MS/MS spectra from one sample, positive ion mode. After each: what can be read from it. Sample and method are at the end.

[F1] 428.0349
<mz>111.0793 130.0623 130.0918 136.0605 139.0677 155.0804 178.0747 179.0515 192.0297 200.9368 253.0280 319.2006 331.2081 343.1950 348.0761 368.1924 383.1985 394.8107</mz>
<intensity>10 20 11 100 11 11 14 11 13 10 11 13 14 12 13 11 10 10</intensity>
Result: [M+H]+ of C10H15N5O10P2; a weak lead is Adenosine 5'-diphosphate, Nc1ncnc2c1ncn2C1OC(COP(=O)(O)OP(=O)(O)O)C(O)C1O or something close to it. Class: Purine nucleotides. RT = 54 s.
Annotated peaks: m/z 155.0804 C7H11N2O2+
Structure candidates for C10H15N5O10P2 [M+H]+, most likely first: Adenosine 5'-diphosphate, Nc1ncnc2c1ncn2C1OC(COP(=O)(O)OP(=O)(O)O)C(O)C1O: 26%; adenosine-2'-5'-diphosphate, Nc1ncnc2c1ncn2C1OC(COP(=O)(O)O)C(O)C1OP(=O)(O)O: 7%; Adenosine 3',5'-diphosphate, Nc1ncnc2c1ncn2C1OC(COP(=O)(O)O)C(OP(=O)(O)O)C1O: 6%; Nc1ncc2ncn(C3OC(COP(=O)(O)OP(=O)(O)O)C(O)C3O)c2n1: 4%; other: 57%

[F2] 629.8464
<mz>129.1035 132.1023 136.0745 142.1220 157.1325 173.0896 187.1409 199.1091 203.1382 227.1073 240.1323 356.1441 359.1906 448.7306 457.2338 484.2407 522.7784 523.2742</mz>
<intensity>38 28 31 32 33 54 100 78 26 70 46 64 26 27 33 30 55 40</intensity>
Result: Low-mass fragments fit 132.1023 C6H14NO2+. No confident formula. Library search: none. RT = 227 s

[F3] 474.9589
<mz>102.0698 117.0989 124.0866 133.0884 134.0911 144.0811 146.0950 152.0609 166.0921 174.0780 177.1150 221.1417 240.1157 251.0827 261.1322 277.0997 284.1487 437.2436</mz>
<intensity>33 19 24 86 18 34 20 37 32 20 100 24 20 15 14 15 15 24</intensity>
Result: Low-mass fragments fit 144.0811 C10H10N+. No confident formula. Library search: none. RT = 315 s

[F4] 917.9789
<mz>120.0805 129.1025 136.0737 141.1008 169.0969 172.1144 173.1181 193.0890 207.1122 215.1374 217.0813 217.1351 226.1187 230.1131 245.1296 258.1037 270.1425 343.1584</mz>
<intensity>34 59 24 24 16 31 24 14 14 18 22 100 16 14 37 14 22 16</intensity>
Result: Low-mass fragments fit 120.0805 C8H10N+. Often a marker: 120.0805 (phenylalanine immonium); isomers are possible. No confident formula. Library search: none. RT = 355 s

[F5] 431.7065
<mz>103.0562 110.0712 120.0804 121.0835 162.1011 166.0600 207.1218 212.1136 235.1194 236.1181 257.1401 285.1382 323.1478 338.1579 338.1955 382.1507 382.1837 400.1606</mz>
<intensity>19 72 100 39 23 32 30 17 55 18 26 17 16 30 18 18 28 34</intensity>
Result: Low-mass fragments fit 120.0804 C8H10N+. Often a marker: 120.0804 (phenylalanine immonium); isomers are possible. No confident formula. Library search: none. RT = 270 s

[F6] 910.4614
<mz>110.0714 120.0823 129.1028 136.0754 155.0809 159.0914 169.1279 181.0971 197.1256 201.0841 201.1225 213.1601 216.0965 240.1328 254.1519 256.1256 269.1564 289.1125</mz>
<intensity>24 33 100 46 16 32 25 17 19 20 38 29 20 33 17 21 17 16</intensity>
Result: Low-mass fragments fit 129.1028 C6H13N2O+. No confident formula. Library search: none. RT = 367 s

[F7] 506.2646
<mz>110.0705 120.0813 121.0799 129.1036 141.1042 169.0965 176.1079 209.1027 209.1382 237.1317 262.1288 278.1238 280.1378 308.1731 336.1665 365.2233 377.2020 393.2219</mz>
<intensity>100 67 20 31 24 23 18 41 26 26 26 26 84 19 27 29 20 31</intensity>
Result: Low-mass fragments fit 120.0813 C8H10N+. Often a marker: 120.0813 (phenylalanine immonium); isomers are possible. No confident formula. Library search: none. RT = 271 s

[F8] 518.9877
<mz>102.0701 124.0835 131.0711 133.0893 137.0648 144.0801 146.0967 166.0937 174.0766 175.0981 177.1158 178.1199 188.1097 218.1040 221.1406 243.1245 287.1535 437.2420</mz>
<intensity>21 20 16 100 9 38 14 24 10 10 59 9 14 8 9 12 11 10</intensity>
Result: Low-mass fragments fit 146.0967 C10H12N+, 144.0801 C10H10N+. No confident formula. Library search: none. RT = 322 s

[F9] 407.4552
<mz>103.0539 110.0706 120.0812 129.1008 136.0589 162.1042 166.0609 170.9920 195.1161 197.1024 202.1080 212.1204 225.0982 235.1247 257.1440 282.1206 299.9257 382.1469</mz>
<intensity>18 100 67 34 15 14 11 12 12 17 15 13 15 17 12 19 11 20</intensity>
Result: Low-mass fragments fit 120.0812 C8H10N+, 103.0539 C8H7+. Often a marker: 120.0812 (phenylalanine immonium); isomers are possible. No confident formula. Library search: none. RT = 239 s

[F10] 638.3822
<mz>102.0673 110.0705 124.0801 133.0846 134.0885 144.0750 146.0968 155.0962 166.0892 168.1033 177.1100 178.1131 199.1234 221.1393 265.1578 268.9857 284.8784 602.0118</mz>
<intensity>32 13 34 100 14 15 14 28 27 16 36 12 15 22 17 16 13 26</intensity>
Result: Low-mass fragments fit 146.0968 C10H12N+, 144.0750 C5H10N3O2+. No confident formula. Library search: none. RT = 340 s

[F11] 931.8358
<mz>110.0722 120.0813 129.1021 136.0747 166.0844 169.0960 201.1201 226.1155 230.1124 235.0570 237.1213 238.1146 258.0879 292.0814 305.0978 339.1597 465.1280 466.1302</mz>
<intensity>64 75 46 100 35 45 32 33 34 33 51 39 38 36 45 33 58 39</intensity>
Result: Low-mass fragments fit 120.0813 C8H10N+. Often a marker: 120.0813 (phenylalanine immonium); isomers are possible. No confident formula. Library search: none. RT = 344 s

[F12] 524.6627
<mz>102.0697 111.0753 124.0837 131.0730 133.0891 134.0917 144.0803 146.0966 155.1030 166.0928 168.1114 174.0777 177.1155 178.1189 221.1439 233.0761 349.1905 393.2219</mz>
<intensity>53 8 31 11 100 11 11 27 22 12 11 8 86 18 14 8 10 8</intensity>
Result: Low-mass fragments fit 146.0966 C10H12N+, 144.0803 C10H10N+. No confident formula. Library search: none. RT = 323 s

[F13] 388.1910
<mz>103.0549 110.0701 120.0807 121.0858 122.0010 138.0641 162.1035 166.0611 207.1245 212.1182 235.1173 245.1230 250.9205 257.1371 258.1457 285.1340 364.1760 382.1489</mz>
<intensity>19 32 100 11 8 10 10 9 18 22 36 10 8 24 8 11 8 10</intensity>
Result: Low-mass fragments fit 120.0807 C8H10N+, 103.0549 C8H7+. Often a marker: 120.0807 (phenylalanine immonium); isomers are possible. No confident formula. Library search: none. RT = 292 s

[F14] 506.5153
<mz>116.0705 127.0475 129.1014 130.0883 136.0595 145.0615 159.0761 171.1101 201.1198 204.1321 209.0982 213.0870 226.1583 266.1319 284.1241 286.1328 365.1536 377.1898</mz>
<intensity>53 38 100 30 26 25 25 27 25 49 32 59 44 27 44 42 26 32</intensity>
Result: Low-mass fragments fit 116.0705 C5H10NO2+. No confident formula. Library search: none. RT = 186 s

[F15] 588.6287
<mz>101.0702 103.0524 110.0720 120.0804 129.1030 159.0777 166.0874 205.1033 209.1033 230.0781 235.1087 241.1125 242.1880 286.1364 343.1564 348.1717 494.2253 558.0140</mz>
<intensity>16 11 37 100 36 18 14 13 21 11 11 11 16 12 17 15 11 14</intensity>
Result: Low-mass fragments fit 129.1030 C6H13N2O+, 120.0804 C8H10N+, 101.0702 C4H9N2O+. Often a marker: 120.0804 (phenylalanine immonium); isomers are possible. No confident formula. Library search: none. RT = 295 s

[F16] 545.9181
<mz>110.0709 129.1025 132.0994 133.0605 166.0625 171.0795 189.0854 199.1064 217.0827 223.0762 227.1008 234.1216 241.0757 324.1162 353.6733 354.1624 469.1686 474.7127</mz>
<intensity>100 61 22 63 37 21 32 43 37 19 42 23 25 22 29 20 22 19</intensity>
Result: No confident formula. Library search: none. RT = 194 s

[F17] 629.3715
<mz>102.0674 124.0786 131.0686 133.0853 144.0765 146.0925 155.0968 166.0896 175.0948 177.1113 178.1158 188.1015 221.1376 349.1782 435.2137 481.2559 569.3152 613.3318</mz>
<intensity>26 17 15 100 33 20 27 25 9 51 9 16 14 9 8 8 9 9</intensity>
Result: Ion formula probably C29H57O14+. The call may need more than this one scan. RT = 337 s.
Annotated peaks: m/z 131.0686 C6H11O3+; m/z 133.0853 C6H13O3+; m/z 175.0948 C8H15O4+; m/z 177.1113 C8H17O4+; m/z 221.1376 C10H21O5+; m/z 569.3152 C26H49O13+ (loss of C3H8O)

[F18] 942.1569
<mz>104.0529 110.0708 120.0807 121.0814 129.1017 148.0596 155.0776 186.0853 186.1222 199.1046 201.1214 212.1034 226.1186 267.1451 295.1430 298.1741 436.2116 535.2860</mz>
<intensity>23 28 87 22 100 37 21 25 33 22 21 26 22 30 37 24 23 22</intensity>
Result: Low-mass fragments fit 120.0807 C8H10N+. Often a marker: 120.0807 (phenylalanine immonium); isomers are possible. No confident formula. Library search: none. RT = 366 s

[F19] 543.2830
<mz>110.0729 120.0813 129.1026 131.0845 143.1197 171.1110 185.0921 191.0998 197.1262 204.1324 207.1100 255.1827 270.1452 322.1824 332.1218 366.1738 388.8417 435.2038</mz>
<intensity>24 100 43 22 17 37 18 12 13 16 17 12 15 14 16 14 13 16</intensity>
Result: Low-mass fragments fit 129.1026 C6H13N2O+, 120.0813 C8H10N+. Often a marker: 120.0813 (phenylalanine immonium); isomers are possible. No confident formula. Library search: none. RT = 274 s

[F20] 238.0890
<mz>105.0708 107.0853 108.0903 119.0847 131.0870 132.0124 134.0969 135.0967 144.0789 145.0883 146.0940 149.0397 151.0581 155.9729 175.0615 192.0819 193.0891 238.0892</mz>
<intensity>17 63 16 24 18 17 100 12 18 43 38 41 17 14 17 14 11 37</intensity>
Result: Low-mass fragments fit 134.0969 C9H12N+, 107.0853 C8H11+, 105.0708 C8H9+. Ranked ion formulas (unconfirmed): C12H16NO2S+ (score 0.37, explains 47%). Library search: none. RT = 250 s

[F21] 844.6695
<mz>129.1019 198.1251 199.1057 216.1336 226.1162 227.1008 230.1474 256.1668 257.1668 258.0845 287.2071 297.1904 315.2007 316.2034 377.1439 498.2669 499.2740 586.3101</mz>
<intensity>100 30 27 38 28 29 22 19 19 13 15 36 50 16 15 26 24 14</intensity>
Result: No confident formula. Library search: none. RT = 227 s

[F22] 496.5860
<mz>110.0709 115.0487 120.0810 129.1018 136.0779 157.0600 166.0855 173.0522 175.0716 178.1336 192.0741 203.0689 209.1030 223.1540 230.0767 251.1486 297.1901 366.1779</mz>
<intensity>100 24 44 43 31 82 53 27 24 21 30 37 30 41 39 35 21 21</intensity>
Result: Low-mass fragments fit 120.0810 C8H10N+, 115.0487 C4H7N2O2+. Often a marker: 120.0810 (phenylalanine immonium); isomers are possible. No confident formula. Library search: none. RT = 258 s

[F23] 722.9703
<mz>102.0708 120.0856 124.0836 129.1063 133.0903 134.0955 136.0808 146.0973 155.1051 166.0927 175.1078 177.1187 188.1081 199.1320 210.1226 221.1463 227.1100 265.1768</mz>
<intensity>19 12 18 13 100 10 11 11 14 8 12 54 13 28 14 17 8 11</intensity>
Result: Low-mass fragments fit 146.0973 C10H12N+. No confident formula. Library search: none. RT = 318 s

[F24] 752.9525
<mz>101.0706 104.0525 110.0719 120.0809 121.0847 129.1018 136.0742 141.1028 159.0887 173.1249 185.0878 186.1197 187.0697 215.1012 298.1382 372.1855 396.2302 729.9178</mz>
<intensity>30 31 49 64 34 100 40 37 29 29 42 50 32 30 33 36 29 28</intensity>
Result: Low-mass fragments fit 141.1028 C7H13N2O+, 121.0847 C5H13O3+, 120.0809 C8H10N+, 101.0706 C4H9N2O+. Often a marker: 120.0809 (phenylalanine immonium); isomers are possible. No confident formula. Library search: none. RT = 360 s

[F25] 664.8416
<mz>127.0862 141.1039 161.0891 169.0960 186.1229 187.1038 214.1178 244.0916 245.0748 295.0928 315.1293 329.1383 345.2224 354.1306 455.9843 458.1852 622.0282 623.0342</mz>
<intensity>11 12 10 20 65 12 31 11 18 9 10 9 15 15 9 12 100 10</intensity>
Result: No confident formula. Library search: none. RT = 253 s

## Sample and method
Organism or sample type: Homo sapiens
Mass spectrometer: maXis
Material: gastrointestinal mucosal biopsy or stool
Method: aqueous extract, maXis
Study: Human dataset
Keywords: Human, Gastrointestinal tract
